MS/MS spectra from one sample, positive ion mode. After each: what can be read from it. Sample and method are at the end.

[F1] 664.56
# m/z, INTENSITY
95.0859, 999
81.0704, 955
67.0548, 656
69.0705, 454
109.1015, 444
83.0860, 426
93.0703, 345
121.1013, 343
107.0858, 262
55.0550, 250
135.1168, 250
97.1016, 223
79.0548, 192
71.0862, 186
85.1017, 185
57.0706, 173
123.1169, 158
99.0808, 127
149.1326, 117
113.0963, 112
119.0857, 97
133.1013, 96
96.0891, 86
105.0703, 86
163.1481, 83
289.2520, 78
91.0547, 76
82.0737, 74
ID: Ion formula probably C41H75O6+. Observed at 9.1 min.

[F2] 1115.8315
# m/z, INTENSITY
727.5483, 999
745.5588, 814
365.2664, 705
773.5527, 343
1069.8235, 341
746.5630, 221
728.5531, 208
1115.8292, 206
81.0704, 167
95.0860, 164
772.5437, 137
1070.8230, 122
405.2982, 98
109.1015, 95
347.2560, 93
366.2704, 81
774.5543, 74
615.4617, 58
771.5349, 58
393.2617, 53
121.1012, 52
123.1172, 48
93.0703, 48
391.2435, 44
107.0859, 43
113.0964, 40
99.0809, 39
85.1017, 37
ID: Small ions: 109.1015 C8H13+, 95.0860 C7H11+, 81.0704 C6H9+. No confident formula. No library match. Observed at 9.2 min.

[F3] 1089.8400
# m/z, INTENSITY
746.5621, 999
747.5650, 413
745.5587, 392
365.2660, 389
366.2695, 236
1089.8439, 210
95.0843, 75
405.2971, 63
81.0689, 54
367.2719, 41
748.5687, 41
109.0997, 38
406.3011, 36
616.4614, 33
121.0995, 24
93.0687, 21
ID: Ion formula probably C63H116NaO12+. What was isolated is the M+2 isotope of that ion. Observed at 9.2 min.

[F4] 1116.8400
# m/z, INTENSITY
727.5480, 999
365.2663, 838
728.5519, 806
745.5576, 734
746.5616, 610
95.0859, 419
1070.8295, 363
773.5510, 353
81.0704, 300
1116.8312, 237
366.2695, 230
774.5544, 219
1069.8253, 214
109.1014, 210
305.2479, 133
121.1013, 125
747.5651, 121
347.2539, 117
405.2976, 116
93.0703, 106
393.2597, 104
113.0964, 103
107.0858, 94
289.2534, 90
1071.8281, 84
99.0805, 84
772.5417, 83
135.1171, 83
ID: Small ions: 113.0964 C7H13O+, 109.1014 C8H13+, 107.0858 C8H11+, 99.0805 C6H11O+, 95.0859 C7H11+, 93.0703 C7H9+, 81.0704 C6H9+. No confident formula. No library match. Observed at 9.2 min.

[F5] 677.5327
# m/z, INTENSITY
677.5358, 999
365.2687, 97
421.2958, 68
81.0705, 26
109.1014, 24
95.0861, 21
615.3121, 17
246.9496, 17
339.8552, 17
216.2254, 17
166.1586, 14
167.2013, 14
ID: Small ions: 109.1014 C8H13+, 95.0861 C7H11+, 81.0705 C6H9+. No confident formula. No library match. Observed at 9.1 min.

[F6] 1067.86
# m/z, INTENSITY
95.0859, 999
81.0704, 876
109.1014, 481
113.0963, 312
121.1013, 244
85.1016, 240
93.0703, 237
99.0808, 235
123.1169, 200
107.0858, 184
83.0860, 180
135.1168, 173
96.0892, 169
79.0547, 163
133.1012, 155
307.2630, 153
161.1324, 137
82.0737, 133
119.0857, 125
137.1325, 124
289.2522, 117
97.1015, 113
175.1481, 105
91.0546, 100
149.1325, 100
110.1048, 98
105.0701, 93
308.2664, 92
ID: Small ions: 161.1324 C12H17+, 149.1325 C11H17+, 137.1325 C10H17+, 133.1012 C10H13+, 119.0857 C9H11+, 113.0963 C7H13O+, 109.1014 C8H13+, 107.0858 C8H11+, 105.0701 C8H9+, 99.0808 C6H11O+, 97.1015 C7H13+, 95.0859 C7H11+, 93.0703 C7H9+, 91.0546 C7H7+, 85.1016 C6H13+, 83.0860 C6H11+, 81.0704 C6H9+, 79.0547 C6H7+. No confident formula. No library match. Observed at 9.2 min.

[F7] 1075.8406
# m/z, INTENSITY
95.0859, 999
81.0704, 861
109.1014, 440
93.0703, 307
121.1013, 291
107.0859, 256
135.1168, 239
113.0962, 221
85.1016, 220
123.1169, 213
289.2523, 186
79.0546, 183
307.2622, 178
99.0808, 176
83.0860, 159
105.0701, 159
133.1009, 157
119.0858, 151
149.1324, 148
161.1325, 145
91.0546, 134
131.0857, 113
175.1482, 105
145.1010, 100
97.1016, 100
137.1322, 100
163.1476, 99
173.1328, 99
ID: Small ions: 173.1328 C13H17+, 161.1325 C12H17+, 149.1324 C11H17+, 145.1010 C11H13+, 137.1322 C10H17+, 133.1009 C10H13+, 131.0857 C10H11+, 119.0858 C9H11+, 113.0962 C7H13O+, 109.1014 C8H13+, 107.0859 C8H11+, 105.0701 C8H9+, 99.0808 C6H11O+, 97.1016 C7H13+, 95.0859 C7H11+, 93.0703 C7H9+, 91.0546 C7H7+, 85.1016 C6H13+, 83.0860 C6H11+, 81.0704 C6H9+, 79.0546 C6H7+. No confident formula. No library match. Observed at 9.2 min.

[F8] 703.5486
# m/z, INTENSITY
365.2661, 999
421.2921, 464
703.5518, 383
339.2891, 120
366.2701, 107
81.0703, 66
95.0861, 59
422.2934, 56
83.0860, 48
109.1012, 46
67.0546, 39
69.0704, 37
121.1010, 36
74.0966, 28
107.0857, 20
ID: Small ions: 95.0861 C7H11+, 81.0703 C6H9+. No confident formula. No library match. Observed at 9.2 min.

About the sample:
Organism or sample type: Euphorbiaceae
Instrument: Q-Exactive Plus
Preparation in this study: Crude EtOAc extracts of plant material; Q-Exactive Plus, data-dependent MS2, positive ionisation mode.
Method: Q-Exactive Plus, ddMS2, positive mode
Setting: New Caledonia
Extract: ethyl acetate
Material: plant crude extract
Title: New Caledonian Euphorbiaceae part1
